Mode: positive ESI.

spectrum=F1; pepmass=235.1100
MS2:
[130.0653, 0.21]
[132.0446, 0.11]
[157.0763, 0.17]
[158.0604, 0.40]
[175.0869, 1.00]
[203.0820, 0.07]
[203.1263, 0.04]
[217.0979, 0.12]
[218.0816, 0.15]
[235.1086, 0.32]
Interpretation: Likely formula C12H14N2O3 ([M+H]+, ion C12H15N2O3+). tR 167 s.
Fragment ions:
130.0653 = C9H8N+ loss of C3H7NO3
132.0446 = C8H6NO+ loss of C4H9NO2
157.0763 = C10H9N2+ loss of C2H6O3
158.0604 = C10H8NO+ loss of C2H7NO2
175.0869 = C10H11N2O+ loss of C2H4O2
203.0820 = C11H11N2O2+ loss of CH4O
217.0979 = C12H13N2O2+ loss of H2O
218.0816 = C12H12NO3+ loss of NH3
235.1086 = C12H15N2O3+ precursor

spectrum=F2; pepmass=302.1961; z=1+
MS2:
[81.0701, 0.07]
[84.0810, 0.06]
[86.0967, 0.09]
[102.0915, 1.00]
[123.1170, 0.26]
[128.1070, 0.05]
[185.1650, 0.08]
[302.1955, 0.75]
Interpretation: Tentatively CC1(C)CC(OC(=O)CCC(=O)O)CC(C)(C)N1CCO (C15H27NO5, [M+H]+). tR 126 s.
Fragment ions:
81.0701 = C6H9+
84.0810 = C5H10N+
86.0967 = C5H12N+
102.0915 = C5H12NO+
123.1170 = C9H15+ loss of C6H13NO5
128.1070 = C7H14NO+ loss of C8H14O4
302.1955 = C15H28NO5+ precursor
Possible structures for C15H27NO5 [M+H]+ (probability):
CC1(C)CC(OC(=O)CCC(=O)O)CC(C)(C)N1CCO (0.54)
CC1(C)CC(O)CC(C)(C)N1CCOC(=O)CCC(=O)O (0.07)
CCON1C(C)(C)CC(OC(=O)CCC(=O)O)CC1(C)C (0.03)
none of these (0.36)

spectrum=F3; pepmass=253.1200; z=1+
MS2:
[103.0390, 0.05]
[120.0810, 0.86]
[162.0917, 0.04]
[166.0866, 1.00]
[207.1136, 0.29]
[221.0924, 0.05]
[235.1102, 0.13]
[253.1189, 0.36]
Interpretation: Neutral losses: H2O to 235.1102, CH2O2 to 207.1136. Low-mass fragments fit 166.0866 C9H12NO2+, 120.0810 C8H10N+, 103.0390 C4H7O3+. Commonly read as 120.0810 (phenylalanine immonium), though other structures fit. tR 135 s.

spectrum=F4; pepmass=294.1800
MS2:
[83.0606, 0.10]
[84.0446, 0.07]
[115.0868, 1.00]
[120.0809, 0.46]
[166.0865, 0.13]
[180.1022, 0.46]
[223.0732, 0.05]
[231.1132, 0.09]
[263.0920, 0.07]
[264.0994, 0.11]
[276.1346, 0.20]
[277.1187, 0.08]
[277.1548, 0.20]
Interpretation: Neutral losses: NH3 to 277.1548. Low-mass fragments fit 166.0865 C9H12NO2+, 120.0809 C8H10N+, 115.0868 C5H11N2O+, 84.0446 C4H6NO+, 83.0606 C4H7N2+. Commonly read as 120.0809 (phenylalanine immonium), though other structures fit. tR 149 s.

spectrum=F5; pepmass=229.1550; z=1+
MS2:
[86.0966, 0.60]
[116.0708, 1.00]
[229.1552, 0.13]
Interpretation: [M+H]+ of C11H20N2O3; a weak lead is H-Ile-Pro-OH, CCC(C)C(N)C(=O)N1CCCC1C(=O)O or something close to it. Class: Carboxylic acids and derivatives. tR 141 s.
Fragment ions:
86.0966 = C5H12N+ loss of C6H9NO3
116.0708 = C5H10NO2+ loss of C6H11NO
229.1552 = C11H21N2O3+ precursor
Possible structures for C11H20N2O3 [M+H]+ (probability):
H-Ile-Pro-OH, CCC(C)C(N)C(=O)N1CCCC1C(=O)O (0.18)
Leucylproline, CC(C)CC(N)C(=O)N1CCCC1C(=O)O (0.14)
none of these (0.68)

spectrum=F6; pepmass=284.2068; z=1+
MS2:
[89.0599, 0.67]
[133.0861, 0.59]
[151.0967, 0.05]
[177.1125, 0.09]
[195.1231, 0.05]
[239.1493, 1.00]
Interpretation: Tentatively 3,6,9,12,15-Pentaoxaheptadecan-1-ol, CCOCCOCCOCCOCCOCCO (C12H26O6, [M+NH4]+). Class: Organooxygen compounds. tR 139 s.
Fragment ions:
89.0599 = C4H9O2+ loss of C8H21NO4
133.0861 = C6H13O3+ loss of C6H17NO3
151.0967 = C6H15O4+ loss of C6H15NO2
195.1231 = C8H19O5+ loss of C4H11NO
239.1493 = C10H23O6+ loss of C2H7N
Possible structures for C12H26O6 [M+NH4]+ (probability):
3,6,9,12,15-Pentaoxaheptadecan-1-ol, CCOCCOCCOCCOCCOCCO (0.55)
none of these (0.45)

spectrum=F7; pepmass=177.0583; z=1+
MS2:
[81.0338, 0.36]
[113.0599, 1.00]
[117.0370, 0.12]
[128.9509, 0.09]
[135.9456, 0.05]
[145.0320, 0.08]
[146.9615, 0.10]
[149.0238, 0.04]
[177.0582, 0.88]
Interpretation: Tentative formulas, best first: C7H13O3S+, score 0.38. Neutral losses: C2H4O2 to 117.0370. Low-mass fragments fit 113.0599 C6H9O2+. tR 141 s.

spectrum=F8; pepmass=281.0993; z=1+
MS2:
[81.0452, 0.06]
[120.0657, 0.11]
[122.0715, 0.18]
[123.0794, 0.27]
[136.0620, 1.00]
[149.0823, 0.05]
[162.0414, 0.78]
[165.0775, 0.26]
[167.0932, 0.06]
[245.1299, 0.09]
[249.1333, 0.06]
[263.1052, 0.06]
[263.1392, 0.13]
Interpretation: Tentative formulas, best first: C10H13N6O4+, score 0.53. The first would be C10H12N6O4 as [M+H]+. Assuming C10H13N6O4+: fragment formulas: 167.0932 C7H11N4O+, 165.0775 C7H9N4O+, 162.0414 C6H4N5O+, 149.0823 C7H9N4+, 136.0620 C5H6N5+, 122.0715 C6H8N3+, 120.0657 C4H10NO3+, 81.0452 C4H5N2+. tR 147 s.

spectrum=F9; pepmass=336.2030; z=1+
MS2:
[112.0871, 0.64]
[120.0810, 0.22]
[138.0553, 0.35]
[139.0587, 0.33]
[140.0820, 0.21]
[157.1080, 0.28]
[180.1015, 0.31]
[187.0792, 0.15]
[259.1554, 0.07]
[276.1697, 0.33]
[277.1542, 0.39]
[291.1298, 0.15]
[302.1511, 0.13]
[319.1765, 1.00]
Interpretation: Tentative formulas, best first: C16H26N5O3+, score 0.19. Neutral losses: NH3 to 319.1765. Low-mass fragments fit 140.0820 C6H10N3O+, 120.0810 C8H10N+, 112.0871 C5H10N3+. Commonly read as 120.0810 (phenylalanine immonium), though other structures fit. tR 156 s.

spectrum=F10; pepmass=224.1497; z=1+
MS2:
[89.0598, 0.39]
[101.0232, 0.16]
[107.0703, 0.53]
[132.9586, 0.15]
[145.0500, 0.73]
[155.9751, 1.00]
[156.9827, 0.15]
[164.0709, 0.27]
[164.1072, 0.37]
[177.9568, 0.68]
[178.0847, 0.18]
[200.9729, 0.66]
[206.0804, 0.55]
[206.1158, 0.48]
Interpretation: Low-mass fragments fit 107.0703 C4H11O3+, 89.0598 C4H9O2+. Commonly read as 89.0598 (polyethylene glycol unit), though other structures fit. tR 123 s.

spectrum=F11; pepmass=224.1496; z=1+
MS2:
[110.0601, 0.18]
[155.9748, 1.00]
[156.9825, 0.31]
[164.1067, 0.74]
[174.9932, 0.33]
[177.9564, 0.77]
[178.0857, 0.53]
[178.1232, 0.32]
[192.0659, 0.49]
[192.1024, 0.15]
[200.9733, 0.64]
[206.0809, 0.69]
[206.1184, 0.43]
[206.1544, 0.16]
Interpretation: Not annotated. tR 129 s.

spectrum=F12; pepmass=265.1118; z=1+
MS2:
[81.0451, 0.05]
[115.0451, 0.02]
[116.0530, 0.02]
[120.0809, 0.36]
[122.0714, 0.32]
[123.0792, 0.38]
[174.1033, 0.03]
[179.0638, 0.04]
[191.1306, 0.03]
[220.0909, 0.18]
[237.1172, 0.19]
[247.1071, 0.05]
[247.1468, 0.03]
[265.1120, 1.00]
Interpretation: Best ion formula, uncertain: C12H17N4OS+. Class: Diazines. tR 173 s.
Fragment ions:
81.0451 = C4H5N2+ loss of C8H12N2OS
116.0530 = C5H10NS+ loss of C7H7N3O
120.0809 = C8H10N+ loss of C4H7N3OS
122.0714 = C6H8N3+ loss of C6H9NOS
123.0792 = C6H9N3+•
174.1033 = C10H12N3+ loss of C2H5NOS
179.0638 = C9H11N2S+ loss of C3H6N2O
220.0909 = C11H14N3S+ loss of CH3NO
237.1172 = C11H17N4S+ loss of CO
265.1120 = C12H17N4OS+ precursor

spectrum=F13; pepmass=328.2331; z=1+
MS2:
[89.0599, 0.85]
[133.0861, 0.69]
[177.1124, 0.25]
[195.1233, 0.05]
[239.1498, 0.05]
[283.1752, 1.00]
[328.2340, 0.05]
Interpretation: Tentatively CCOCCOCCOCCOCCOCCOCCO (C14H30O7, [M+NH4]+). Class: Organooxygen compounds. tR 170 s.
Fragment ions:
89.0599 = C4H9O2+
133.0861 = C6H13O3+ loss of C8H21NO4
177.1124 = C8H17O4+ loss of C6H17NO3
195.1233 = C8H19O5+ loss of C6H15NO2
239.1498 = C10H23O6+ loss of C4H11NO
283.1752 = C12H27O7+ loss of C2H7N
328.2340 = C14H34NO7+ precursor
Possible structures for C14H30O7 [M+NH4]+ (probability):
CCOCCOCCOCCOCCOCCOCCO (0.63)
none of these (0.37)

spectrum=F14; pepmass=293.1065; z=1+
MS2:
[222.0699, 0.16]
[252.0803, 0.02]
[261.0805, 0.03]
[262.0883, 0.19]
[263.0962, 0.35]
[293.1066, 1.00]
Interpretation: Tentative formulas, best first: C13H17N4O2S+, score 0.82. The first would be C13H16N4O2S as [M+H]+. Assuming C13H17N4O2S+: fragments: 263.0962 C12H15N4OS+, 261.0805 C12H13N4OS+, 252.0803 C11H14N3O2S+, 222.0699 C10H12N3OS+. Neutral losses: CH2O to 263.0962. tR 147 s.

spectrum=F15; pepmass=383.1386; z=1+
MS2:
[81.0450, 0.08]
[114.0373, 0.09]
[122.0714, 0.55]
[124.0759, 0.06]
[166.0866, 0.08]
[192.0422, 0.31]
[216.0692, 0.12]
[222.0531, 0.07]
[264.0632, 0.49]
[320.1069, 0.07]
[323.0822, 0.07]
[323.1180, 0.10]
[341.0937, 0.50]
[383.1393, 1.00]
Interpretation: Likely formula C16H22N4O5S ([M+H]+, ion C16H23N4O5S+). A better scan would help confirm this. tR 185 s.
Fragment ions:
81.0450 = C4H5N2+
114.0373 = C5H8NS+
122.0714 = C6H8N3+
166.0866 = C9H12NO2+
192.0422 = C10H8O4+•
216.0692 = C9H14NO3S+ loss of C7H9N3O2
222.0531 = C11H10O5+•
320.1069 = C15H18N3O3S+ loss of CH5NO2
323.0822 = C13H15N4O4S+ loss of C3H8O
323.1180 = C14H19N4O3S+ loss of C2H4O2
383.1393 = C16H23N4O5S+ precursor

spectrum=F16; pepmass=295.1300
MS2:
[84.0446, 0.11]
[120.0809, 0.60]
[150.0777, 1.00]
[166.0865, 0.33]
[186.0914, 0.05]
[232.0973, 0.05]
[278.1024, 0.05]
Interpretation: Likely Glutamylphenylalanine, NC(CCC(=O)NC(Cc1ccccc1)C(=O)O)C(=O)O (C14H18N2O5, [M+H]+). Class: Carboxylic acids and derivatives. tR 181 s.
Fragment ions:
84.0446 = C4H6NO+
120.0809 = C8H10N+ phenylalanine immonium
166.0865 = C9H12NO2+ (*NC(Cc1ccccc1)C(=O)O)
186.0914 = C12H12NO+ loss of C2H7NO4
232.0973 = C13H14NO3+ loss of CH5NO2
278.1024 = C14H16NO5+ loss of NH3
Possible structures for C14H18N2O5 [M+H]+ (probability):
Glutamylphenylalanine, NC(CCC(=O)NC(Cc1ccccc1)C(=O)O)C(=O)O (0.77)
none of these (0.23)

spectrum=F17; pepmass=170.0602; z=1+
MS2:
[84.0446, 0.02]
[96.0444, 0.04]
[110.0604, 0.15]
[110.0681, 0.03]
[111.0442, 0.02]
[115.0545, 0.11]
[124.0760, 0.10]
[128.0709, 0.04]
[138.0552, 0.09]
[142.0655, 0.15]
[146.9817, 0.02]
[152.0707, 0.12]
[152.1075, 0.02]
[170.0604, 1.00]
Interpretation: Best ion formula, uncertain: C11H8NO+. A better scan would help confirm this. tR 155 s.

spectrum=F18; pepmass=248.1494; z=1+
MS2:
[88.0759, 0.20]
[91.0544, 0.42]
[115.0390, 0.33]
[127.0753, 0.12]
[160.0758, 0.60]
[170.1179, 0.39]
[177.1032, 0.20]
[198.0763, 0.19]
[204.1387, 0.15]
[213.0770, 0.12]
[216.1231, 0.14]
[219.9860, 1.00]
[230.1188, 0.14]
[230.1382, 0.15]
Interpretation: Best ion formula, uncertain: C11H22NO5+. tR 164 s.
Fragment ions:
88.0759 = C4H10NO+ loss of C7H12O4
91.0544 = C7H7+ loss of C4H15NO5
115.0390 = C5H7O3+ loss of C6H15NO2
127.0753 = C7H11O2+ loss of C4H11NO3
160.0758 = C10H10NO+ loss of CH12O4
170.1179 = C9H16NO2+ loss of C2H6O3
216.1231 = C10H18NO4+ loss of CH4O
230.1382 = C11H20NO4+ loss of H2O

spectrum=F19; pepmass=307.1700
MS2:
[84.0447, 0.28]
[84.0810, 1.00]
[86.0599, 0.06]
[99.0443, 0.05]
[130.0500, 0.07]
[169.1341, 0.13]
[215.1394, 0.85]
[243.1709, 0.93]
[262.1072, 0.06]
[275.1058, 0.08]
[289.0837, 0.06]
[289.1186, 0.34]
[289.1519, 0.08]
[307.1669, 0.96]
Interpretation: Low-mass fragments fit 169.1341 C9H17N2O+, 130.0500 C5H8NO3+, 99.0443 C5H7O2+, 86.0599 C4H8NO+, 84.0810 C5H10N+, 84.0447 C4H6NO+. Commonly read as 84.0810 (lysine or pipecolate immonium), 84.0447 (glutamate or glutamine fragment), though other structures fit. tR 159 s.

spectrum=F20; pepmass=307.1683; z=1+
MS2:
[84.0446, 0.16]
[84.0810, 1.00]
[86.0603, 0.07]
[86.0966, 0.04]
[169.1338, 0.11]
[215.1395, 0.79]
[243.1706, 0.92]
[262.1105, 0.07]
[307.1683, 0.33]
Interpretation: Tentative formulas, best first: C13H27N2O4S+, score 0.52. The first would be C13H26N2O4S as [M+H]+. Assuming C13H27N2O4S+: fragment formulas: 262.1105 C11H20NO4S+, 243.1706 C12H23N2O3+, 215.1395 C10H19N2O3+, 169.1338 C9H17N2O+, 86.0966 C5H12N+, 86.0603 C4H8NO+, 84.0810 C5H10N+, 84.0446 C4H6NO+. tR 146 s.

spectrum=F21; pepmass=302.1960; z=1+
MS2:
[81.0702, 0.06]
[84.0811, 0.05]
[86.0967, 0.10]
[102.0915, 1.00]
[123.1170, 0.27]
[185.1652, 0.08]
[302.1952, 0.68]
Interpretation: Tentatively CC1(C)CC(OC(=O)CCC(=O)O)CC(C)(C)N1CCO (C15H27NO5, [M+H]+). tR 131 s.
Fragment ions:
81.0702 = C6H9+
84.0811 = C5H10N+
86.0967 = C5H12N+
102.0915 = C5H12NO+
123.1170 = C9H15+ loss of C6H13NO5
302.1952 = C15H28NO5+ precursor
Possible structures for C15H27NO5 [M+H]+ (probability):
CC1(C)CC(OC(=O)CCC(=O)O)CC(C)(C)N1CCO (0.54)
CC1(C)CC(O)CC(C)(C)N1CCOC(=O)CCC(=O)O (0.07)
CCON1C(C)(C)CC(OC(=O)CCC(=O)O)CC1(C)C (0.03)
none of these (0.36)

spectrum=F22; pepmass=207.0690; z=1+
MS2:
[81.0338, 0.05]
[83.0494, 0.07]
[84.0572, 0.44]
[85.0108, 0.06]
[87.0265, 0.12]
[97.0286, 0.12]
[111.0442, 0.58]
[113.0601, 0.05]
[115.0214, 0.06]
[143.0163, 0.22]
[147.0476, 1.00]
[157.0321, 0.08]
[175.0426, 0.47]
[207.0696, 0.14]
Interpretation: Likely formula C8H14O4S ([M+H]+, ion C8H15O4S+). tR 136 s.
Fragment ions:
81.0338 = C5H5O+ loss of C3H10O3S
83.0494 = C5H7O+ loss of C3H8O3S
85.0108 = C4H5S+ loss of C4H10O4
87.0265 = C4H7S+ loss of C4H8O4
97.0286 = C5H5O2+ loss of C3H10O2S
111.0442 = C6H7O2+ loss of C2H8O2S
113.0601 = C6H9O2+ loss of C2H6O2S
115.0214 = C5H7OS+ loss of C3H8O3
143.0163 = C6H7O2S+ loss of C2H8O2
147.0476 = C6H11O2S+ loss of C2H4O2
157.0321 = C7H9O2S+ loss of CH6O2
175.0426 = C7H11O3S+ loss of CH4O
207.0696 = C8H15O4S+ precursor

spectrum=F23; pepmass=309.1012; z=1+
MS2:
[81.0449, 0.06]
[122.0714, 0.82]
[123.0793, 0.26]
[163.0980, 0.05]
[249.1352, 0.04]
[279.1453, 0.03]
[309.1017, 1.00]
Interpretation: Tentatively cycotiamine, CC(=C1CCOC(=O)S1)N(C=O)Cc1cnc(C)nc1N (C13H16N4O3S, [M+H]+). tR 120 s.
Fragment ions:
81.0449 = C4H5N2+
122.0714 = C6H8N3+ loss of C7H9NO3S
123.0793 = C6H9N3+•
163.0980 = C8H11N4+ loss of C5H6O3S
249.1352 = C12H17N4O2+ loss of COS
309.1017 = C13H17N4O3S+ precursor
Possible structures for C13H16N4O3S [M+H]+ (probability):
cycotiamine, CC(=C1CCOC(=O)S1)N(C=O)Cc1cnc(C)nc1N (0.53)
none of these (0.47)

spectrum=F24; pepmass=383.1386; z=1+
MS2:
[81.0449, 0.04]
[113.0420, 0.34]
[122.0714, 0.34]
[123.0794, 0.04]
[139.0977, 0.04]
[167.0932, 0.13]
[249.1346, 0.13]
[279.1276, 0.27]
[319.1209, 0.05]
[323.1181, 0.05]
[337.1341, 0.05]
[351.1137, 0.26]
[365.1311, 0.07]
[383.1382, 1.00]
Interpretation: Tentative formulas, best first: C16H23N4O5S+, score 0.62. The first would be C16H22N4O5S as [M+H]+. Assuming C16H23N4O5S+: fragment formulas: 351.1137 C15H19N4O4S+, 337.1341 C15H21N4O3S+, 323.1181 C14H19N4O3S+, 279.1276 C13H19N4OS+, 249.1346 C12H17N4O2+, 167.0932 C7H11N4O+, 139.0977 C6H11N4+, 122.0714 C6H8N3+, 113.0420 C6H9S+, 81.0449 C4H5N2+. Neutral losses: CH4O to 351.1137, CH2O2 to 337.1341, C2H4O2 to 323.1181. tR 171 s.

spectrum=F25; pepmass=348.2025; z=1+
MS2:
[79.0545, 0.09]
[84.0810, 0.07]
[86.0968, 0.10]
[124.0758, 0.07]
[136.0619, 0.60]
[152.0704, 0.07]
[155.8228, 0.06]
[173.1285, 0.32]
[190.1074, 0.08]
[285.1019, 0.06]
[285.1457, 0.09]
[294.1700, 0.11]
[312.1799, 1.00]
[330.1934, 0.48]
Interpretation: Neutral losses: H2O to 330.1934, 3 H2O to 294.1700. Low-mass fragments fit 173.1285 C8H17N2O2+, 136.0619 C5H6N5+, 124.0758 C7H10NO+, 86.0968 C5H12N+, 84.0810 C5H10N+, 79.0545 C6H7+. Commonly read as 136.0619 (protonated adenine), though other structures fit. tR 167 s.

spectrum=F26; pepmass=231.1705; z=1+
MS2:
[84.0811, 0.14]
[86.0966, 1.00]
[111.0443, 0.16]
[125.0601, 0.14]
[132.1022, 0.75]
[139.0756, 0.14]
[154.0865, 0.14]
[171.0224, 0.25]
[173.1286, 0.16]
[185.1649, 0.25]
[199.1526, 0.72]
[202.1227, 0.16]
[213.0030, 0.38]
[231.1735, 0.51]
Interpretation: Likely formula C11H22N2O3 ([M+H]+, ion C11H23N2O3+). tR 163 s.
Fragment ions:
84.0811 = C5H10N+ loss of C6H13NO3
86.0966 = C5H12N+ loss of C6H11NO3
111.0443 = C6H7O2+ loss of C5H16N2O
125.0601 = C7H9O2+ loss of C4H14N2O
132.1022 = C6H14NO2+ loss of C5H9NO
139.0756 = C8H11O2+ loss of C3H12N2O
154.0865 = C8H12NO2+ loss of C3H11NO
173.1286 = C8H17N2O2+ loss of C3H6O
185.1649 = C10H21N2O+ loss of CH2O2

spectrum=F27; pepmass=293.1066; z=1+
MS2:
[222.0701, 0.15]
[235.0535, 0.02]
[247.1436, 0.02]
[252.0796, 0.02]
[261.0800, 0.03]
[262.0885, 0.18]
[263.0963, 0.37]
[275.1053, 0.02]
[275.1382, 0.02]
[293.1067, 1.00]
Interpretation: Tentative formulas, best first: C13H17N4O2S+, score 0.65. The first would be C13H16N4O2S as [M+H]+. Assuming C13H17N4O2S+: assigned ions: 263.0963 C12H15N4OS+, 261.0800 C12H13N4OS+, 252.0796 C11H14N3O2S+, 235.0535 C11H11N2O2S+, 222.0701 C10H12N3OS+. Neutral losses: CH2O to 263.0963. tR 141 s.

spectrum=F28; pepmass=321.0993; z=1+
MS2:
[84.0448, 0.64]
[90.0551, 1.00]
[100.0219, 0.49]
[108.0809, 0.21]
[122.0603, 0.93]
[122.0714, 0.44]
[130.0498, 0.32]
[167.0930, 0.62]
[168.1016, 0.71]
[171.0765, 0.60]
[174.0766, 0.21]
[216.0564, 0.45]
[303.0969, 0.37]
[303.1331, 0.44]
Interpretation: Low-mass fragments fit 167.0930 C7H11N4O+, 130.0498 C5H8NO3+, 122.0714 C6H8N3+, 122.0603 C7H8NO+, 108.0809 C7H10N+, 90.0551 C3H8NO2+, 84.0448 C4H6NO+. Commonly read as 84.0448 (glutamate or glutamine fragment), though other structures fit. tR 133 s.

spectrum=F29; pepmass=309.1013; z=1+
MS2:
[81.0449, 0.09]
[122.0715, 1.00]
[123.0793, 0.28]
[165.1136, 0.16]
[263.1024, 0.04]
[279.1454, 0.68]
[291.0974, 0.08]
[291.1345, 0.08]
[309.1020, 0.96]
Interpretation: Tentatively cycotiamine, CC(=C1CCOC(=O)S1)N(C=O)Cc1cnc(C)nc1N (C13H16N4O3S, [M+H]+). tR 131 s.
Fragment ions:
81.0449 = C4H5N2+
122.0715 = C6H8N3+ loss of C7H9NO3S
123.0793 = C6H9N3+•
165.1136 = C8H13N4+ loss of C5H4O3S
309.1020 = C13H17N4O3S+ precursor
Possible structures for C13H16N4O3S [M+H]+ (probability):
cycotiamine, CC(=C1CCOC(=O)S1)N(C=O)Cc1cnc(C)nc1N (0.51)
none of these (0.49)

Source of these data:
Source: Pseudo-nitzschia galaxiae
Instrument: Q-Exactive
Extract: unfiltered
Material: culture dissolved organic matter
Title: Pseudonitzschia Metabolomes
